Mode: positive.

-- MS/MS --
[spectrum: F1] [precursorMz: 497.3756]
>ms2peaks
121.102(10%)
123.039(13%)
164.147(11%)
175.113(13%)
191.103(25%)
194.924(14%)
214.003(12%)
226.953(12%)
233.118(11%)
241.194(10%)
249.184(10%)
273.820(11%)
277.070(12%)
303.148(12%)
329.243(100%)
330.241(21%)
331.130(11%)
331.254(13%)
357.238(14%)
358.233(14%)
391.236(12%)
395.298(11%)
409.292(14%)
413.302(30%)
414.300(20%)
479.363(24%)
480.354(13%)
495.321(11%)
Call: Best ion formula, uncertain: C24H54N2O6P+. Another ion of the same compound would help confirm this. Retention 6.1 min.

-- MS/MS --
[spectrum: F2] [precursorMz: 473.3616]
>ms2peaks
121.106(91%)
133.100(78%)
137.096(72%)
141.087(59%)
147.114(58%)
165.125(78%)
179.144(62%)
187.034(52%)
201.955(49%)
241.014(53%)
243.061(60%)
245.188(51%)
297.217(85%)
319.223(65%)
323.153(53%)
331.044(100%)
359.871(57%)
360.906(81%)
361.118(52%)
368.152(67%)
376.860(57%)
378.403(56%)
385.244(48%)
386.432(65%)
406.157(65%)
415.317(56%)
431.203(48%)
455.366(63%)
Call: Best ion formula, uncertain: C30H49O4+. Retention 7.0 min.

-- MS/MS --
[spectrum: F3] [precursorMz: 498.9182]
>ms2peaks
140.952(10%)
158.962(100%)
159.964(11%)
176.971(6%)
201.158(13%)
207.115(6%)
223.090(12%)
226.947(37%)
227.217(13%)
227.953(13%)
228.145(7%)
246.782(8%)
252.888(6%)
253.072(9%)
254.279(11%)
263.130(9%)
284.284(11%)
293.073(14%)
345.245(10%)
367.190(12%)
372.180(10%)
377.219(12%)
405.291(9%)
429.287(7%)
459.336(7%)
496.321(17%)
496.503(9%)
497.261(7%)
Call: Reads as inorganic or metal-containing ion. A better scan would help confirm this. Estimated probability 0.72. Retention 8.8 min.

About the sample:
Study organism: Scleractinia
MS platform: maXis
Study design: Scrapings from autonomous reef monitoring structures (ARMS) deployed around Papua New Guinea along a known pH gradient were profiled by LC-MS. The study aims to relate the metabolomes of the reef communities to the pH gradient.
Preparation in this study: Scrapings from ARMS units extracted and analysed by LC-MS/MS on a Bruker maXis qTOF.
Sample: material: ARMS unit scrapings; setting: coral reef with pH gradient, Papua New Guinea; method: maXis qTOF LC-MS
Dataset: Papua New Guinea pH gradient ARMS
